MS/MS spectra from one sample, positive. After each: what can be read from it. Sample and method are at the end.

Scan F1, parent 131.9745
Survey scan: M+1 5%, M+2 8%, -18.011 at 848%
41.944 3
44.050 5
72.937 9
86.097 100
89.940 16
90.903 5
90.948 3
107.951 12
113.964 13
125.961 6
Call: Probably not a sample metabolite as such: iron adduct ion, FeC2H6NO2+. This scan alone may not settle the call. Retention 2.1 min. Energy setting: 30.

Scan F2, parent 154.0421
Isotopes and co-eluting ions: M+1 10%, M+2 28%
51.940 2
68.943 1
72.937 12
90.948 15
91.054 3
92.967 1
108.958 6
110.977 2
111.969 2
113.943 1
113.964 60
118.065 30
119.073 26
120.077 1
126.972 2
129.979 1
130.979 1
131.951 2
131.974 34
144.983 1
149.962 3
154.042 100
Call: Mass differences fit HCl to 118.065. Composition C8H9ClN+; not identified further. May be an in-source fragment. Retention 2.1 min. Energy setting: 30.

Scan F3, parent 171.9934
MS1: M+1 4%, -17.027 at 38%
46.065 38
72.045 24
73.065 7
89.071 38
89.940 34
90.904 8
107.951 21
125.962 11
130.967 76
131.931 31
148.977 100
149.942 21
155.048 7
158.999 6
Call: Reads as inorganic or metal-containing ion. Retention 2.1 min. Energy setting: 30.

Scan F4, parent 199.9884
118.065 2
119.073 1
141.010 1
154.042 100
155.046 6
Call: Reads as inorganic or metal-containing ion. This scan alone may not settle the call. The spectrum may be mixed. Retention 2.1 min. Energy setting: 30.

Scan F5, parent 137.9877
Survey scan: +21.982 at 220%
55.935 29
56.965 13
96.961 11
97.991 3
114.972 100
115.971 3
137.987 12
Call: Reads as inorganic or metal-containing ion. Retention 2.1 min. Energy setting: 30.

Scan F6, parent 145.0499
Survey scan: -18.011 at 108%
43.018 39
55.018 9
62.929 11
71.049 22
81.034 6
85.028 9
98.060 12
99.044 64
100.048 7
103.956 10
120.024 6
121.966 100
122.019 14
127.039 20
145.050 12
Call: Mass differences fit H2O to 127.039, CH2O2 to 99.044, C2H2O3 to 71.049. Peaks explained: 99.044 C5H7O2+, 71.049 C4H7O+, 43.018 C2H3O+. Composition C6H9O4+; not identified further. Retention 2.1 min. Energy setting: 30.

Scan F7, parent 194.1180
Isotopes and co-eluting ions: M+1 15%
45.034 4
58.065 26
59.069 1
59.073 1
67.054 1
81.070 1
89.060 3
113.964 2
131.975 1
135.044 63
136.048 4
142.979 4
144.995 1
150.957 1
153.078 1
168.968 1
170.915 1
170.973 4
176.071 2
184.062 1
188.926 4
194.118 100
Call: Mass differences fit C3H9N to 135.044. Peaks explained: 135.044 C8H7O2+, 58.065 C3H8N+, 45.034 C2H5O+. [M]+ of C11H16NO2; best candidate, uncertain: (4-carboxyphenyl)methyl-trimethylazanium, C[N+](C)(C)Cc1ccc(C(=O)O)cc1. Retention 2.1 min. Energy setting: 30.
Candidates for C11H16NO2 [M]+, with the chance of each: (4-carboxyphenyl)methyl-trimethylazanium, C[N+](C)(C)Cc1ccc(C(=O)O)cc1, p=0.55; (3-carboxyphenyl)methyl-trimethylazanium, C[N+](C)(C)Cc1cccc(C(=O)O)c1, p=0.06; other, p=0.39

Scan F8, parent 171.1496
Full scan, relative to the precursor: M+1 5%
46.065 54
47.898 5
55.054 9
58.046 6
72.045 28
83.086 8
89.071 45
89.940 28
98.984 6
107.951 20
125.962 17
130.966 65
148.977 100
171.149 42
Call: Tentative composition C9H19N2O+. Some main peaks are unassigned, so the spectrum may be mixed. Retention 2.1 min. Energy setting: 30.

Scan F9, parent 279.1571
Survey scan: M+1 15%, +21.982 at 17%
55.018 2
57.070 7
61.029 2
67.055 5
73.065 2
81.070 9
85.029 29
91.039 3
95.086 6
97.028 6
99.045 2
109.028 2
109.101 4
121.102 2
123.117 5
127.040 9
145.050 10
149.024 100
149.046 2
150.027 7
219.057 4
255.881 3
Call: Tentative composition C14H24NaO4+. The call may need more than this one scan. Retention 2.1 min. Energy setting: 30.

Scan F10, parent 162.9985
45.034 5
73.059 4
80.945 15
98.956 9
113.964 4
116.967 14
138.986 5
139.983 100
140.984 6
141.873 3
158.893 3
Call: Reads as inorganic or metal-containing ion. Retention 2.1 min. Energy setting: 30.

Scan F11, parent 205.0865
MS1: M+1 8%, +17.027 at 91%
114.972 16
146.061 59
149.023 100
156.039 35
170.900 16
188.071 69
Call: Mass differences fit C4H8 to 149.023. Composition C12H13O3+; not identified further. This scan alone may not settle the call. Some main peaks are unassigned, so the spectrum may be mixed. Retention 2.1 min. Energy setting: 30.

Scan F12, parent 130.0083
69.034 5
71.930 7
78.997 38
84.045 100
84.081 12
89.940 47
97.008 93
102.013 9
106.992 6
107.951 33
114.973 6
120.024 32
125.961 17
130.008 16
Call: Probably not a sample metabolite as such: aluminium adduct ion, AlC3H5NO3+. The spectrum may be mixed. Retention 2.1 min. Energy setting: 30.

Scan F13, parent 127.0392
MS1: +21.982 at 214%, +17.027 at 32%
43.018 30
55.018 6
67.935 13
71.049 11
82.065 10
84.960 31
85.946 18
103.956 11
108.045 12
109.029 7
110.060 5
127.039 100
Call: Mass differences fit H2O to 109.029. Composition C6H7O3+; not identified further. Retention 2.1 min. Energy setting: 30.

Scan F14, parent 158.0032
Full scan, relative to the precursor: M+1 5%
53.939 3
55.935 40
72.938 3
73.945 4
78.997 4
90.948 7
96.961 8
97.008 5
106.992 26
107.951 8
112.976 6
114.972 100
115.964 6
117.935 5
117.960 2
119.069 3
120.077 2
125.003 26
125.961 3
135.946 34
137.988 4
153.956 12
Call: Reads as inorganic or metal-containing ion. Retention 2.1 min. Energy setting: 30.

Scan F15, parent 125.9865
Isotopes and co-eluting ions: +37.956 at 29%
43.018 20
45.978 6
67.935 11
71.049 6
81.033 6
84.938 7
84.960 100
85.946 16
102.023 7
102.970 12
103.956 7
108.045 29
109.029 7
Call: Reads as inorganic or metal-containing ion. Retention 2.1 min. Energy setting: 30.

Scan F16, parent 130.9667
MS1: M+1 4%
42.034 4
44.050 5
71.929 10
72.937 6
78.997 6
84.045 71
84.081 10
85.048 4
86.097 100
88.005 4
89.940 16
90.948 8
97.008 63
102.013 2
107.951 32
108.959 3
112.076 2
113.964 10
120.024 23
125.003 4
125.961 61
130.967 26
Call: Unknown. Retention 2.1 min. Energy setting: 30.

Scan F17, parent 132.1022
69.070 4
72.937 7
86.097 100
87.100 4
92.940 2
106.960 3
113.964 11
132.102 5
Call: Mass differences fit CH2O2 to 86.097. [M+H]+ of C6H13NO2; a weak lead is Isoleucine, CCC(C)C(N)C(=O)O or something close to it. Class: Carboxylic acids and derivatives. The spectrum may be mixed. Retention 2.1 min. Energy setting: 30.
Candidates for C6H13NO2 [M+H]+, with the chance of each: Isoleucine, CCC(C)C(N)C(=O)O, p=0.60; Leucine, CC(C)CC(N)C(=O)O, p=0.06; other, p=0.34

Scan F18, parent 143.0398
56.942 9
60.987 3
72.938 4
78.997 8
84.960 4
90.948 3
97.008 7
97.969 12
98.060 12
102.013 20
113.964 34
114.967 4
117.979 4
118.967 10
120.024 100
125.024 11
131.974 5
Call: Fragments with one fitting formula: 98.060 C5H8NO+. The spectrum may be mixed. Retention 2.1 min. Energy setting: 30.

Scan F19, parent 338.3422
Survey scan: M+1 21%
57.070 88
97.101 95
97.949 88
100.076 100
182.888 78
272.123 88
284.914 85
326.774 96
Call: Composition C22H44NO+; not identified further. This scan alone may not settle the call. Some main peaks are unassigned, so the spectrum may be mixed. Retention 2.1 min. Energy setting: 30.

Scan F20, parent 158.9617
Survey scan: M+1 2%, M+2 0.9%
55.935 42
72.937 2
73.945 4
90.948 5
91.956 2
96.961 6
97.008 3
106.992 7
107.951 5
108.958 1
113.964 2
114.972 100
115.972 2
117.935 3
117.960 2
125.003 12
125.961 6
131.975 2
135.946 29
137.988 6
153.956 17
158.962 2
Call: Reads as inorganic or metal-containing ion. Retention 2.1 min. Energy setting: 30.

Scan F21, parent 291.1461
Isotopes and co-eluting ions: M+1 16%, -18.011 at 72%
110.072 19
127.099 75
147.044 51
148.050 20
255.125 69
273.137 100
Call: Mass differences fit 2 H2O to 255.125. Tentative composition C14H19N4O3+. Retention 2.1 min. Energy setting: 30.

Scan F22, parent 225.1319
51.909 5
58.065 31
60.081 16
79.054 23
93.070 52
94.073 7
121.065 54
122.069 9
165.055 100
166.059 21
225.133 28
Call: Composition C12H18NO3+; not identified further. The selected precursor is its M+1 isotope peak. Retention 2.1 min. Energy setting: 30.

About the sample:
Mass spectrometer: Thermo Orbitrap Exploris 120
Sample metadata: strain: isolate DR1; group: thermophile; material: sterilized milk culture; method: positive ion mode; treatment: thermophilic isolate inoculated, 55 C for 48 hours; chromatography: Reversed phase; ACQUITY UPLC HSS T3 (150 x 2.1mm,1.8um)
Study: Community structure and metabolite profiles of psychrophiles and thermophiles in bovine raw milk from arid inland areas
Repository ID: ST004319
